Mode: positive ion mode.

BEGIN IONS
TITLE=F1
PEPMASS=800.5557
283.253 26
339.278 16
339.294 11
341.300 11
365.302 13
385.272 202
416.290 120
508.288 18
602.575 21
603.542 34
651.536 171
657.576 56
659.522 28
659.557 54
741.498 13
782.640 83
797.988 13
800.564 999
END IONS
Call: Probably PE O-42:9, C47H78NO7P, as [M+H]+. A better scan would help confirm this. (p = 0.87). RT = 6.8 min

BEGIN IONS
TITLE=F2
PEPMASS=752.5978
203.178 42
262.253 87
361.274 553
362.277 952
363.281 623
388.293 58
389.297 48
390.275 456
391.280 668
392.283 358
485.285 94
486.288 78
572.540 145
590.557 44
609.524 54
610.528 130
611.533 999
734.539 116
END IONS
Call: Probably HexCer 36:0;O2, C42H83NO8, as [M+Na]+. A better scan would help confirm this. (p = 0.71). RT = 6.8 min

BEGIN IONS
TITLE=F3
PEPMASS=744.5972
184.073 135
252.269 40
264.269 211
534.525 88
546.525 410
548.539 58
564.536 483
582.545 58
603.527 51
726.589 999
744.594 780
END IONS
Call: Mass differences fit H2O to 726.589, C6H12O6 to 564.536. Tentatively the lipid HexCer 36:1;O3 (C42H81NO9, [M+H]+). (p = 0.54). RT = 6.6 min

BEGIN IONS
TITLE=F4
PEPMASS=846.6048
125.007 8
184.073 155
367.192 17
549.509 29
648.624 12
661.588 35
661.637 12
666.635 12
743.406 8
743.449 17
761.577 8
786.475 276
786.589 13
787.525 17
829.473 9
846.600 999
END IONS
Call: Best ion formula, uncertain: C49H85NO8P+. A better scan would help confirm this. RT = 6.6 min

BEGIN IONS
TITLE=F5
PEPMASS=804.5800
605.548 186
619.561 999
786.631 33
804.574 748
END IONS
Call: Best ion formula, uncertain: C43H83NO10P+. Likely class: Glycerophospholipids. (p = 0.87). RT = 6.7 min

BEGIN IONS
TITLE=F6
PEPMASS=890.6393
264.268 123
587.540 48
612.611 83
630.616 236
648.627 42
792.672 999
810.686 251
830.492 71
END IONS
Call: Tentatively the lipid SHexCer 42:2;O2 (C48H91NO11S, [M+H]+). (p = 0.64). RT = 6.8 min

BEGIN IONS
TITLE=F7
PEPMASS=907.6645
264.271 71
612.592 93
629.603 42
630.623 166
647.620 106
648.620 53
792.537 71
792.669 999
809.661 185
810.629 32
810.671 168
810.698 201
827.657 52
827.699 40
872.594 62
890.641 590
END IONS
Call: Likely formula C48H91NO11S ([M+NH4]+, ion C48H95N2O11S+). (p = 0.86). RT = 6.8 min

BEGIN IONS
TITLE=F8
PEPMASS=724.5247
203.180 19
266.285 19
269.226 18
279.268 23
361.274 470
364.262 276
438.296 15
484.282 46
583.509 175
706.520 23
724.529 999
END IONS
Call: Tentatively the lipid PE O-36:5 (C41H74NO7P, [M+H]+). (p = 0.59). RT = 6.7 min

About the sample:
Sample metadata: run type: pooled QC
Data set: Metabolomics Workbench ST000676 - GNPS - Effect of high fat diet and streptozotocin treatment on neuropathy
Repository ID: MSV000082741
